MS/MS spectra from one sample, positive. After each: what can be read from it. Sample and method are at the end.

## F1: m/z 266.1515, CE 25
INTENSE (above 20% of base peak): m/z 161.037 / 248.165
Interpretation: Best ion formula, uncertain: C13H25KNO2+. Another ion of the same compound would help confirm this. Eluted at 0.9 min.

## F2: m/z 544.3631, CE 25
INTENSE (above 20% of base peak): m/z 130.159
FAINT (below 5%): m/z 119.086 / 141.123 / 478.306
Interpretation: Best ion formula, uncertain: C32H50NO6+. Likely class: Cinnamic acids and derivatives. (p = 0.56). Eluted at 0.9 min.
Peak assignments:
- 130.159 C8H20N+

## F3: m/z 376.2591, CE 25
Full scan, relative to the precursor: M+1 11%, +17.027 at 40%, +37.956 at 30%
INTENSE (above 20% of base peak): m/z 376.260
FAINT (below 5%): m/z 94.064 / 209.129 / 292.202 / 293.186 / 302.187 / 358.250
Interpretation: Composition C21H34N3O3+; not identified further. (p = 0.93). Eluted at 1.0 min.
Peak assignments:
- 209.129 C11H17N2O2+ (loss of C10H17NO)
- 293.186 C16H25N2O3+ (loss of C5H9N)
- 358.250 C21H32N3O2+ (loss of H2O)
- 376.260 precursor

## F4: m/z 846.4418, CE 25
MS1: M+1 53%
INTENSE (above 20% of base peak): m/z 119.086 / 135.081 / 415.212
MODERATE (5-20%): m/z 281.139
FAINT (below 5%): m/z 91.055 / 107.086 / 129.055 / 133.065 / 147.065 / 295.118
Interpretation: Fragments with one fitting formula: 135.081 C9H11O+, 119.086 C9H11+. Formula: undetermined. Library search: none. Eluted at 1.0 min.

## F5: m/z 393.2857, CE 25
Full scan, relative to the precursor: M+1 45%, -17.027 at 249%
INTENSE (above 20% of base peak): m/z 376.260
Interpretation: Composition C21H37N4O3+; not identified further. Another ion of the same compound would help confirm this. Eluted at 1.0 min.

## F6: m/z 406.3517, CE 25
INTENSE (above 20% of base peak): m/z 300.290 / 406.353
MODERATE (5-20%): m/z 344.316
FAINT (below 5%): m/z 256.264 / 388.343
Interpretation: Composition C22H48NO5+; not identified further. Eluted at 1.0 min.

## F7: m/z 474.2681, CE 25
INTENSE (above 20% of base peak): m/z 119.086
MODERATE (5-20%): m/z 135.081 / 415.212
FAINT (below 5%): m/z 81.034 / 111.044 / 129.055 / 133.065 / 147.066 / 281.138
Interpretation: Fragments with one fitting formula: 135.081 C9H11O+, 119.086 C9H11+. Candidate ion formulas, none certain: C27H40NO4S+, score 0.42. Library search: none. The spectrum may be mixed. Eluted at 1.0 min.

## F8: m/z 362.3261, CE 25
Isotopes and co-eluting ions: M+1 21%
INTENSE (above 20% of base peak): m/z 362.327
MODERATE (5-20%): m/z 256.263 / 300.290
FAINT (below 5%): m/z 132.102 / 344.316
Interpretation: Composition C20H44NO4+; not identified further. Eluted at 1.0 min.

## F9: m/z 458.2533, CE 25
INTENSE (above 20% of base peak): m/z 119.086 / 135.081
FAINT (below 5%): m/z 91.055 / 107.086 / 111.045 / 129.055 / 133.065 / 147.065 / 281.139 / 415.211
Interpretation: Candidate ion formulas, none certain: C26H36NO6+, score 0.82. If C26H36NO6+: fragment formulas: 135.081 C9H11O+, 119.086 C9H11+. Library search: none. Eluted at 1.0 min.

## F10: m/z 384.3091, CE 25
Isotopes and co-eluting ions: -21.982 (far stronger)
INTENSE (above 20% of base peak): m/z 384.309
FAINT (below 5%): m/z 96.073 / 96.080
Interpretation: C20H43NNaO4+; most likely C20H43NO4 as [M+Na]+. No structure assigned. Likely class: Organonitrogen compounds. Another ion of the same compound would help confirm this. (p = 0.81). Eluted at 1.0 min.
Peak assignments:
- 96.080 C4H11NNa+
- 384.309 precursor

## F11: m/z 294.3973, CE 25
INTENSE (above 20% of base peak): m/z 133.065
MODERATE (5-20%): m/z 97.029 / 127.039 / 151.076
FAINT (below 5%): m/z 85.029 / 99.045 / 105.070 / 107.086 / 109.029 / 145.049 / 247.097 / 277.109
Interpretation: Formula: undetermined. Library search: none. Eluted at 1.0 min.

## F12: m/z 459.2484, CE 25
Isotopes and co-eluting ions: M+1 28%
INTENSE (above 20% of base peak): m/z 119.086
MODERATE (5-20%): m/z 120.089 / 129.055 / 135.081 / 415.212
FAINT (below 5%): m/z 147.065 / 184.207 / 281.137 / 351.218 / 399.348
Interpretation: Fragments with one fitting formula: 129.055 C6H9O3+, 119.086 C9H11+. Formula: undetermined. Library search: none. Eluted at 1.1 min.

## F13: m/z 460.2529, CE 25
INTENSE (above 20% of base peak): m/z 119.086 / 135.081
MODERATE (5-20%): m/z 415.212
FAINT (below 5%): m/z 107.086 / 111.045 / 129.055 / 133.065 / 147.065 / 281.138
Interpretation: Fragments with one fitting formula: 135.081 C9H11O+, 119.086 C9H11+. Formula: undetermined. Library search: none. The spectrum may be mixed. Eluted at 1.1 min.

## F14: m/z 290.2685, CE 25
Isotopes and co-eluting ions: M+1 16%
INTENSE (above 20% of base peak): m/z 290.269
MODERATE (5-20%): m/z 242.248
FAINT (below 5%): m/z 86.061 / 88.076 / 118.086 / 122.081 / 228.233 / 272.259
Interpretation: C16H36NO3+; most likely C16H35NO3 as [M+H]+. No structure assigned. Eluted at 1.1 min.

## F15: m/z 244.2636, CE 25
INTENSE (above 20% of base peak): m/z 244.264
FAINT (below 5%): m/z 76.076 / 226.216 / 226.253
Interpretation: Best ion formula, uncertain: C15H34NO+. Eluted at 1.1 min.

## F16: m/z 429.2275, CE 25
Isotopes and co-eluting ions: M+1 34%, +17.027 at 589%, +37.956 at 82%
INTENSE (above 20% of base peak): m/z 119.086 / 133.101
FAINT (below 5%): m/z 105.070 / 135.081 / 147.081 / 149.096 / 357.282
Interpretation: Composition C25H33O6+; not identified further. This scan alone may not settle the call. (p = 0.97). Eluted at 1.1 min.
Peak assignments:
- 119.086 C9H11+
- 133.101 C10H13+

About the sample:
Organism or sample type: Homo sapiens
Instrument: Thermo Q Exactive Orbitrap
Run details: a blank or control run
Method: positive ion mode
Extract: methanol-chloroform lipid extraction
Genotype: control shRNA (shNC)
Strain: RCC4
Material: renal cancer cells
Medium: DMEM with 10% fetal bovine serum
Title: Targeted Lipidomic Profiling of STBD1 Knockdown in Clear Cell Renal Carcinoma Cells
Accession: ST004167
